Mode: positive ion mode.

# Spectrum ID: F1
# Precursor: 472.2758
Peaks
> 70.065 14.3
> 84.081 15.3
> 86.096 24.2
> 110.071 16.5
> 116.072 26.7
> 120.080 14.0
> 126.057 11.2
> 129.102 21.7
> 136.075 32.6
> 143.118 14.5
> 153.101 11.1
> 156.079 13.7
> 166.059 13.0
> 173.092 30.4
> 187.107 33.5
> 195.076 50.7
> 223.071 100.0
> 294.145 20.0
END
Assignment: Likely formula C21H37N5O7 ([M+H]+, ion C21H38N5O7+). Class: Polypeptides. This scan alone may not settle the call. RT 188 s.
Fragment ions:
  m/z 70.065 C4H8N+
  m/z 84.081 C5H10N+
  m/z 86.096 C5H12N+
  m/z 110.071 C5H8N3+
  m/z 116.072 C5H10NO2+
  m/z 120.080 C8H10N+
  m/z 129.102 C6H13N2O+
  m/z 136.075 C8H10NO+
  m/z 143.118 C7H15N2O+
  m/z 153.101 C8H13N2O+
  m/z 156.079 C11H10N+
  m/z 166.059 C7H8N3O2+
  m/z 173.092 C7H13N2O3+
  m/z 187.107 C8H15N2O3+
  m/z 195.076 C9H11N2O3+
  m/z 223.071 C10H11N2O4+

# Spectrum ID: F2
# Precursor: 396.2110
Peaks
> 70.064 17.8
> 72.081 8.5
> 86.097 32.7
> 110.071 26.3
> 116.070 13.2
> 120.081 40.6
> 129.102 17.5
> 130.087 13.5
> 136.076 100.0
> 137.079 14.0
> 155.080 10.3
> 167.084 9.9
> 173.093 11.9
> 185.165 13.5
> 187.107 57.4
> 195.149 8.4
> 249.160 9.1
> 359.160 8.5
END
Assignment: Best ion formula, uncertain: C19H30N3O6+. Another ion of the same compound would help confirm this. RT 187 s.
Fragment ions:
  m/z 70.064 C4H8N+
  m/z 72.081 C4H10N+
  m/z 86.097 C5H12N+
  m/z 110.071 C5H8N3+
  m/z 116.070 C5H10NO2+
  m/z 120.081 C8H10N+
  m/z 129.102 C6H13N2O+
  m/z 130.087 C6H12NO2+
  m/z 136.076 C8H10NO+
  m/z 155.080 C7H11N2O2+
  m/z 167.084 C13H11+
  m/z 173.093 C7H13N2O3+
  m/z 185.165 C10H21N2O+
  m/z 187.107 C8H15N2O3+
  m/z 195.149 C11H19N2O+
  m/z 249.160 C14H21N2O2+

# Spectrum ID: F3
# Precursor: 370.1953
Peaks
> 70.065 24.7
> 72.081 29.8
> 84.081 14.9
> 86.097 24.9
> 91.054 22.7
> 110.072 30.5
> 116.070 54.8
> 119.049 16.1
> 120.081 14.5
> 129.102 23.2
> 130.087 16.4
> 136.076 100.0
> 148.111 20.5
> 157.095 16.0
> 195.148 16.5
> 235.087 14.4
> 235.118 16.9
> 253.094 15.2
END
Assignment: Low-mass fragments fit 116.070 C5H10NO2+, 86.097 C5H12N+, 84.081 C5H10N+, 72.081 C4H10N+, 70.065 C4H8N+. Often a marker: 70.065 (proline immonium); isomers are possible. Ranked ion formulas (unconfirmed): C17H28N3O6+, score 0.12. RT 189 s.

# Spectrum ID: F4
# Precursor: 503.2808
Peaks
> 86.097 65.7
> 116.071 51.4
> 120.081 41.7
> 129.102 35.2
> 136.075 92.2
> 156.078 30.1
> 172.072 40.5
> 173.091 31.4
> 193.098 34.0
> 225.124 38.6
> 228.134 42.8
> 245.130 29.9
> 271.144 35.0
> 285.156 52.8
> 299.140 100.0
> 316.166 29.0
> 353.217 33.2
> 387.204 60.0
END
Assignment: Low-mass fragments fit 116.071 C5H10NO2+, 86.097 C5H12N+. Often a marker: 86.097 (leucine or isoleucine immonium); isomers are possible. RT 191 s.

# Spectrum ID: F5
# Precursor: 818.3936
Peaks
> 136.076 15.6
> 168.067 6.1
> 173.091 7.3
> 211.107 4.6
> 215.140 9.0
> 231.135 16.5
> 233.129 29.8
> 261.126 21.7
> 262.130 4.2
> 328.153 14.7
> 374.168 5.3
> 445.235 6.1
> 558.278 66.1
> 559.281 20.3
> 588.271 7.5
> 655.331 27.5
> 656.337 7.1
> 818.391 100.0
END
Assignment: Best ion formula, uncertain: C38H56N7O13+. RT 186 s.
Fragment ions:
  m/z 136.076 C8H10NO+
  m/z 173.091 C7H13N2O3+
  m/z 211.107 C10H15N2O3+
  m/z 261.126 C19H17O+
  m/z 818.391 C38H56N7O13+ (precursor)

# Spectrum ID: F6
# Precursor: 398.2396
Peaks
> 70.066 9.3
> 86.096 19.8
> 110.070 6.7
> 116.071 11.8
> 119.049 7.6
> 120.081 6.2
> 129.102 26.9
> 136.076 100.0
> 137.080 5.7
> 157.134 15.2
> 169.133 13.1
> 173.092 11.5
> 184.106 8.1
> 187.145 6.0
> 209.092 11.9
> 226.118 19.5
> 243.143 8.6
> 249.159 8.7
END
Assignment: Low-mass fragments fit 116.071 C5H10NO2+, 86.096 C5H12N+, 70.066 C4H8N+. Often a marker: 86.096 (leucine or isoleucine immonium); isomers are possible. RT 186 s.

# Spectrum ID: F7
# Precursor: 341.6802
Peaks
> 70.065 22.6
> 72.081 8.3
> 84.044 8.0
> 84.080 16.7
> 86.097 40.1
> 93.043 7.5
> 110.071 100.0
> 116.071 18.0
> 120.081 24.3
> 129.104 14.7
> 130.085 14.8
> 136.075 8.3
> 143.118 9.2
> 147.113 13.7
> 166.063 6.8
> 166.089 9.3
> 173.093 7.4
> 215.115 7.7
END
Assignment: Low-mass fragments fit 116.071 C5H10NO2+, 86.097 C5H12N+, 84.080 C5H10N+, 72.081 C4H10N+, 70.065 C4H8N+. Often a marker: 86.097 (leucine or isoleucine immonium), 84.080 (lysine or pipecolate immonium), 70.065 (proline immonium); isomers are possible. RT 187 s.

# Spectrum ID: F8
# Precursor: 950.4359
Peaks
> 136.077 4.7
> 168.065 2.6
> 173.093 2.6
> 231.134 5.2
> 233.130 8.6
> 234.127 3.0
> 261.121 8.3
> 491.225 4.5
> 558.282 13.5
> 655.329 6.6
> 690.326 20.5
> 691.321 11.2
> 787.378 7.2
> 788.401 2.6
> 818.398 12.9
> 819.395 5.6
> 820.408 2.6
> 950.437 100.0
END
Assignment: Losses from the precursor: C5H8O4 to 818.398. RT 191 s.

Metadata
Organism or sample type: Acinonyx jubatus
Acquired on: maXis
Preparation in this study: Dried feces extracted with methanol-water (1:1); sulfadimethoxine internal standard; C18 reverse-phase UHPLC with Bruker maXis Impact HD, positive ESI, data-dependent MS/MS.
Run details: material: feces; health: unhealthy; treatment: original diet (Special Beef); method: C18 positive ESI maXis
Title: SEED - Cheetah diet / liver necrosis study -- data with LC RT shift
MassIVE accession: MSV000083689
